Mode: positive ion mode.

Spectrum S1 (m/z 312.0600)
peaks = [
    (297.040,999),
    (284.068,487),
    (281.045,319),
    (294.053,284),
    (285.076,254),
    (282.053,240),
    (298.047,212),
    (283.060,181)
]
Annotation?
Formula candidates: C15H10N3O5+, score 0.73. If right, neutral C15H9N3O5, [M+H]+. If C15H10N3O5+: peaks explained: 298.047 C14H8N3O5+, 294.053 C15H8N3O4+, 284.068 C14H10N3O4+, 282.053 C14H8N3O4+. Neutral losses: H2O to 294.053, CO to 284.068, CH2O to 282.053.

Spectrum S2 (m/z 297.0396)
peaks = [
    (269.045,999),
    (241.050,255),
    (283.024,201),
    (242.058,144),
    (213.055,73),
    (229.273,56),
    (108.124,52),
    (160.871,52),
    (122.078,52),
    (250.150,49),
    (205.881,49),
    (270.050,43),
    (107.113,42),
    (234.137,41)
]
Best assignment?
Formula candidates: C11H14NaO6S+, score 0.21; C16H9O6+, score 0.14. Neutral losses: CO to 269.045.

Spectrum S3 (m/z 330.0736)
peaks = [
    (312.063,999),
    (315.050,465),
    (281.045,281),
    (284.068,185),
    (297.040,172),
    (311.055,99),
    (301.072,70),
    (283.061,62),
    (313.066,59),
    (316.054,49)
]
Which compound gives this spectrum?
Formula candidates: C13H17NO7P+, score 0.68; C15H12N3O6+, score 0.20. If right, neutral C13H16NO7P, [M+H]+. If C13H17NO7P+: fragment formulas: 312.063 C13H15NO6P+, 284.068 C12H15NO5P+. Neutral losses: H2O to 312.063, CH2O2 to 284.068.

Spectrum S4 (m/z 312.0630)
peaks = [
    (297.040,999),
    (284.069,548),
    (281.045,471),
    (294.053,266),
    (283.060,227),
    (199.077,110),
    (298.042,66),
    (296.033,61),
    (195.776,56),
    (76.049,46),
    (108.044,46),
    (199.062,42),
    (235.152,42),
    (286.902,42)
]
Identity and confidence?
Formula candidates: C12H14N3O5S+, score 0.76. If right, neutral C12H13N3O5S, [M+H]+. If C12H14N3O5S+: fragments: 296.033 C11H10N3O5S+, 294.053 C12H12N3O4S+, 284.069 C11H14N3O4S+, 199.062 C9H11O5+, 108.044 C6H6NO+. Neutral losses: H2O to 294.053, CO to 284.069.

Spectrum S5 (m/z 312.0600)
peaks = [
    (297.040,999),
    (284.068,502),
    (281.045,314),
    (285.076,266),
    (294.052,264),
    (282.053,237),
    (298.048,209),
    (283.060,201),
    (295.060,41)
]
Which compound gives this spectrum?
Formula candidates: C15H10N3O5+, score 0.86. If right, neutral C15H9N3O5, [M+H]+. If C15H10N3O5+: assigned ions: 298.048 C14H8N3O5+, 294.052 C15H8N3O4+, 284.068 C14H10N3O4+, 282.053 C14H8N3O4+. Neutral losses: H2O to 294.052, CO to 284.068, CH2O to 282.053.

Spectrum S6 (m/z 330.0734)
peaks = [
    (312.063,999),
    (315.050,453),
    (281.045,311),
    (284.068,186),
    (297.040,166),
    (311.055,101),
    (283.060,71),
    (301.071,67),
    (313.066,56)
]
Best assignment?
Formula candidates: C12H16N3O6S+, score 0.33; C20H12NO4+, score 0.31; C13H17NO7P+, score 0.09. Neutral losses: H2O to 312.063, CH2O2 to 284.068.

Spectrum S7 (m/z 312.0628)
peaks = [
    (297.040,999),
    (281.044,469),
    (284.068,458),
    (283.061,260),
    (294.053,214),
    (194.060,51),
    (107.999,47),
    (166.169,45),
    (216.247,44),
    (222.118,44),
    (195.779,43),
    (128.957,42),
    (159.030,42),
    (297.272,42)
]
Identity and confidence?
Formula candidates: C12H14N3O5S+, score 0.50. Neutral losses: H2O to 294.053, CO to 284.068.

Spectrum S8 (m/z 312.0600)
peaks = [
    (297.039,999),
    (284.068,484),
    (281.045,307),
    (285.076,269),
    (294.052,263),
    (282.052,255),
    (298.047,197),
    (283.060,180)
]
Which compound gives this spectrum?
Formula candidates: C15H10N3O5+, score 0.70. If right, neutral C15H9N3O5, [M+H]+. If C15H10N3O5+: main product ions: 298.047 C14H8N3O5+, 294.052 C15H8N3O4+, 284.068 C14H10N3O4+, 282.052 C14H8N3O4+. Neutral losses: H2O to 294.052, CO to 284.068, CH2O to 282.052.

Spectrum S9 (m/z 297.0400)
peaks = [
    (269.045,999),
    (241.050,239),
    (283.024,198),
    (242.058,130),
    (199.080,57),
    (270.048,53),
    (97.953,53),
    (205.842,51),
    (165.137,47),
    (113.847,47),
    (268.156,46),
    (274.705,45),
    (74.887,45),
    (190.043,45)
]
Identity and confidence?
Formula candidates: C16H9O6+, score 0.09. Neutral losses: CO to 269.045.

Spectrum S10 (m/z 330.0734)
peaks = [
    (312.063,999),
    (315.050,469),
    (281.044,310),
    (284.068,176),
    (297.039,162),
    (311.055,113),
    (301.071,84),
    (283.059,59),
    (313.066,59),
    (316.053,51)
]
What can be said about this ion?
Formula candidates: C13H17NO7P+, score 0.76; C15H12N3O6+, score 0.12. If right, neutral C13H16NO7P, [M+H]+. If C13H17NO7P+: assigned ions: 312.063 C13H15NO6P+, 284.068 C12H15NO5P+. Neutral losses: H2O to 312.063, CH2O2 to 284.068.

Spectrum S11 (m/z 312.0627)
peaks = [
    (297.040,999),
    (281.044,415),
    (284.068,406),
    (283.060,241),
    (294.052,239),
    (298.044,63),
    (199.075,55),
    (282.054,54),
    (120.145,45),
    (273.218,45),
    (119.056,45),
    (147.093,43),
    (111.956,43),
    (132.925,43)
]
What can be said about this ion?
Neutral losses: H2O to 294.052, CO to 284.068.

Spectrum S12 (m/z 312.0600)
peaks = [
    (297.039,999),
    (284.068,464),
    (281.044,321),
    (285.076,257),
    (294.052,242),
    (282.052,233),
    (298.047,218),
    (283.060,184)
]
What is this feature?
Formula candidates: C15H10N3O5+, score 0.71. If right, neutral C15H9N3O5, [M+H]+. If C15H10N3O5+: peaks explained: 298.047 C14H8N3O5+, 294.052 C15H8N3O4+, 284.068 C14H10N3O4+, 282.052 C14H8N3O4+. Neutral losses: H2O to 294.052, CO to 284.068, CH2O to 282.052.

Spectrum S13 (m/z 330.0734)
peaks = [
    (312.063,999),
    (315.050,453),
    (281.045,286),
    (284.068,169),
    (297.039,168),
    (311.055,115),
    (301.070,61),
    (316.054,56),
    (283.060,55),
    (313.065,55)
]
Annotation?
Formula candidates: C20H12NO4+, score 0.58; C15H12N3O6+, score 0.14. If right, neutral C20H11NO4, [M+H]+. Neutral losses: H2O to 312.063, CH2O2 to 284.068.

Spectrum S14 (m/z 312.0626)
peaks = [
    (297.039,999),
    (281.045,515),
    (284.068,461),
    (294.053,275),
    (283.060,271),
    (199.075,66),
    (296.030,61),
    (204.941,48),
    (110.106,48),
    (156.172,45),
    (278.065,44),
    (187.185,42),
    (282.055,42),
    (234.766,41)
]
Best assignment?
Formula candidates: C14H15ClNO5+, score 0.31; C13H15NO6P+, score 0.20; C18H11NNaO3+, score 0.11. Neutral losses: H2O to 294.053, CO to 284.068.

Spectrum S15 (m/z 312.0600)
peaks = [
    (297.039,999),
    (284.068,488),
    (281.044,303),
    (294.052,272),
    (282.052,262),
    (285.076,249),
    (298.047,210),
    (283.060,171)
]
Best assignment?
Formula candidates: C15H10N3O5+, score 0.74. If right, neutral C15H9N3O5, [M+H]+. If C15H10N3O5+: fragments: 298.047 C14H8N3O5+, 294.052 C15H8N3O4+, 284.068 C14H10N3O4+, 282.052 C14H8N3O4+. Neutral losses: H2O to 294.052, CO to 284.068, CH2O to 282.052.

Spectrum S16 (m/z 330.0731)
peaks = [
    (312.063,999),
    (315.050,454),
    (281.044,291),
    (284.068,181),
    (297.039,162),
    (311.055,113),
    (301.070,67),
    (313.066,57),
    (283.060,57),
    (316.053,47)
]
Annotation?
Formula candidates: C20H12NO4+, score 0.68; C12H16N3O6S+, score 0.16; C15H12N3O6+, score 0.15. If right, neutral C20H11NO4, [M+H]+. Neutral losses: H2O to 312.063, CH2O2 to 284.068.

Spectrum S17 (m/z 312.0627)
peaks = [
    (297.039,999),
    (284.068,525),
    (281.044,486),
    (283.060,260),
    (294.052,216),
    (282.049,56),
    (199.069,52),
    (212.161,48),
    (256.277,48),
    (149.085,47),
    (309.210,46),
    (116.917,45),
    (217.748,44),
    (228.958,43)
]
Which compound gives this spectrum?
Neutral losses: H2O to 294.052, CO to 284.068.

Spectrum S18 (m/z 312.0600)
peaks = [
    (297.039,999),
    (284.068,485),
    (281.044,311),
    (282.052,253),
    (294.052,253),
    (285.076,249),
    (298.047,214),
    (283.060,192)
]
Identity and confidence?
Formula candidates: C15H10N3O5+, score 0.72. If right, neutral C15H9N3O5, [M+H]+. If C15H10N3O5+: main product ions: 298.047 C14H8N3O5+, 294.052 C15H8N3O4+, 284.068 C14H10N3O4+, 282.052 C14H8N3O4+. Neutral losses: H2O to 294.052, CO to 284.068, CH2O to 282.052.

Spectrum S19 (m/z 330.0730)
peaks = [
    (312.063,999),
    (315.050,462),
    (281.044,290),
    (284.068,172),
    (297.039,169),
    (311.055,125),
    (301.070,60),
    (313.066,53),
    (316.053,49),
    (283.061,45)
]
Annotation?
Formula candidates: C15H12N3O6+, score 0.28. Neutral losses: H2O to 312.063, CH2O2 to 284.068.

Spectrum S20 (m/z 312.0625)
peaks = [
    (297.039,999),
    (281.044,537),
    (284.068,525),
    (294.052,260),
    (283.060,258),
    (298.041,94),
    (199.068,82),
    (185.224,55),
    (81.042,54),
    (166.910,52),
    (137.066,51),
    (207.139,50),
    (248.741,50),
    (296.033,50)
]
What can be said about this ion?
Neutral losses: H2O to 294.052, CO to 284.068.

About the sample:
MS platform: LTQ Orbitrap
Sample: material: polyphenol standard compound; extract: 75% methanol with 0.1% formic acid; run type: standard
Study: MSn study of polyphenol standards
